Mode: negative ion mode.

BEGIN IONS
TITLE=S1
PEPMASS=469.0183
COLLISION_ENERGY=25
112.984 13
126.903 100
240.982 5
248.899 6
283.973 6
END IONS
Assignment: Likely inorganic or metal-containing ion. Estimated probability 0.80. Observed at 83 s.

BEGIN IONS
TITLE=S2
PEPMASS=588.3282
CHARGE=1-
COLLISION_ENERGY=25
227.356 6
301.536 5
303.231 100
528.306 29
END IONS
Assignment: A weak lead: LPC 20:4, C28H50NO7P, [M+HCOO]-. Estimated probability 0.57. Observed at 92 s.
Fragment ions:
303.231 C20H31O2-
528.306 C27H47NO7P- (loss of C2H4O2)

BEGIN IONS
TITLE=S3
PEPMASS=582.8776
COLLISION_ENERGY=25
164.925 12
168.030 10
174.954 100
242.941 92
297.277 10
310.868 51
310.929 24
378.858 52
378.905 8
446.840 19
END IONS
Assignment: Likely inorganic or metal-containing ion. Estimated probability 0.80. Observed at 224 s.

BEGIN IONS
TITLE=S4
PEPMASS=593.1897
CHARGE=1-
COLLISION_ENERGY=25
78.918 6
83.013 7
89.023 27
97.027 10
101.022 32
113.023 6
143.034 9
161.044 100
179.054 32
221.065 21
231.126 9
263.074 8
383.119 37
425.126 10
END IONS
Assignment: Best ion formula, uncertain: C21H37O19-. Estimated probability 0.68. Observed at 63 s.
Fragment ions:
83.013 C4H3O2-
89.023 C3H5O3-
113.023 C5H5O3-
143.034 C6H7O4-
161.044 C6H9O5-
179.054 C6H11O6-
221.065 C8H13O7-
263.074 C10H15O8-
425.126 C16H25O13-

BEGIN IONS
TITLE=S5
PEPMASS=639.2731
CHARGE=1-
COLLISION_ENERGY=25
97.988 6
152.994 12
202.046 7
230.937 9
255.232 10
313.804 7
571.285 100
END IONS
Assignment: Best ion formula, uncertain: C26H49NaO14P-. This ion alone may not settle the call. Estimated probability 0.64. Observed at 102 s.
Fragment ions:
571.285 C25H48O12P- (loss of CHNaO2)

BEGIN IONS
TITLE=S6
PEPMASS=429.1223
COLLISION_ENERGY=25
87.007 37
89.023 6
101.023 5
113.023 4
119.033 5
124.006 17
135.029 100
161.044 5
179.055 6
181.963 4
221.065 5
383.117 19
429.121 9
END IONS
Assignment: Composition C16H21N4O10-; not identified further. This scan alone may not settle the call. Estimated probability 0.95. Observed at 60 s.
Fragment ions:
113.023 C5H5O3-
161.044 C6H9O5-
179.055 C6H11O6-
221.065 C8H13O7-
383.117 C15H19N4O8- (loss of CH2O2)
429.121 C16H21N4O10- (precursor)

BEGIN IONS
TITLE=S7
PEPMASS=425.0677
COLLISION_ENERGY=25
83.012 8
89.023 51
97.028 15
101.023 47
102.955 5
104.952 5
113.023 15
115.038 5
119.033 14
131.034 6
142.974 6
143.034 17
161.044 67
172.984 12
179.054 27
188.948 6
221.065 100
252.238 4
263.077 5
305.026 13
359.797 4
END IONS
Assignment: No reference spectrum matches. Formula: undetermined. Observed at 67 s.

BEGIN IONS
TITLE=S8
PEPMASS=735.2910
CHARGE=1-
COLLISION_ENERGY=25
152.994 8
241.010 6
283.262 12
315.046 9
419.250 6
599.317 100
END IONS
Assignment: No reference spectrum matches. Formula candidates: C28H52N2O18P-, score 0.11. Observed at 135 s.

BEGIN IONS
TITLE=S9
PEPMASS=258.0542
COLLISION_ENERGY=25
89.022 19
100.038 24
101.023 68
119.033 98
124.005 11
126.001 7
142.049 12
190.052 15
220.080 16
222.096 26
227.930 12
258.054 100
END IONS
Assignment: C8H15ClNO6-; most likely C8H15NO6 as [M+Cl]-. No structure assigned. The selected precursor is its M+2 isotope peak. Estimated probability 0.73. Observed at 60 s.

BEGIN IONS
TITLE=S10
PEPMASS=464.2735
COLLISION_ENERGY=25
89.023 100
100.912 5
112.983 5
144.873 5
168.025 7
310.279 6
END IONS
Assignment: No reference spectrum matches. Formula candidates: C24H38N3O6-, score 0.41. Observed at 71 s.

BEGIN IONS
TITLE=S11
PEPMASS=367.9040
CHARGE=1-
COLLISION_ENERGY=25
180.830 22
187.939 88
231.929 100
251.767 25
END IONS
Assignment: Likely inorganic or metal-containing ion. Estimated probability 0.65. Observed at 110 s.

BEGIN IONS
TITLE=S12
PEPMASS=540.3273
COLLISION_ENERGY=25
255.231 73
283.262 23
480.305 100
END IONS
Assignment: Likely the lipid LPC 16:0 (C24H50NO7P, [M+HCOO]-). Estimated probability 0.77. Observed at 192 s.
Fragment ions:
255.231 C16H31O2-
283.262 C18H35O2-
480.305 C23H47NO7P- (loss of C2H4O2)

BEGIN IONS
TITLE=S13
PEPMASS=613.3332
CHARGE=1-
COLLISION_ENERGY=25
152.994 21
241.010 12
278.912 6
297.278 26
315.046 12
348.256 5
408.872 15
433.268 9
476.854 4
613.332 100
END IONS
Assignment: Best ion formula, uncertain: C31H51NO9P-. The selected precursor is its M+1 isotope peak. Estimated probability 0.67. Observed at 162 s.

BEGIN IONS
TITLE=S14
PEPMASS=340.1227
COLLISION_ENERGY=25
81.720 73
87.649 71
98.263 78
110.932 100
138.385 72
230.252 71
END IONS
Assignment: Best ion formula, uncertain: C12H22NO10-. This scan alone may not settle the call. Some main peaks are unassigned, so the spectrum may be mixed. Observed at 111 s.

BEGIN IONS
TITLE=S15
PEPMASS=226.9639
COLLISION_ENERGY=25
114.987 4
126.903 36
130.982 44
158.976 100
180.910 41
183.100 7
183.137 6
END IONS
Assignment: Likely inorganic or metal-containing ion. Estimated probability 0.80. The spectrum may be mixed. Observed at 25 s.

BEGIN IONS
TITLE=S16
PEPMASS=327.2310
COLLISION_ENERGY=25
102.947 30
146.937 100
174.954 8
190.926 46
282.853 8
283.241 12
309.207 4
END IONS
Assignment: Composition C22H31O2-; not identified further. This scan alone may not settle the call. Some main peaks are unassigned, so the spectrum may be mixed. The spectrum may be mixed. Observed at 185 s.

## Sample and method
Sample origin: Mus musculus
Instrument: Thermo Q Exactive Plus Orbitrap
Material: liver
Genotype: LBP overexpression knock-in (LBP KI/KI)
Method: negative mode, reversed phase C18
Time: 16 weeks
Treatment: normal diet
Sample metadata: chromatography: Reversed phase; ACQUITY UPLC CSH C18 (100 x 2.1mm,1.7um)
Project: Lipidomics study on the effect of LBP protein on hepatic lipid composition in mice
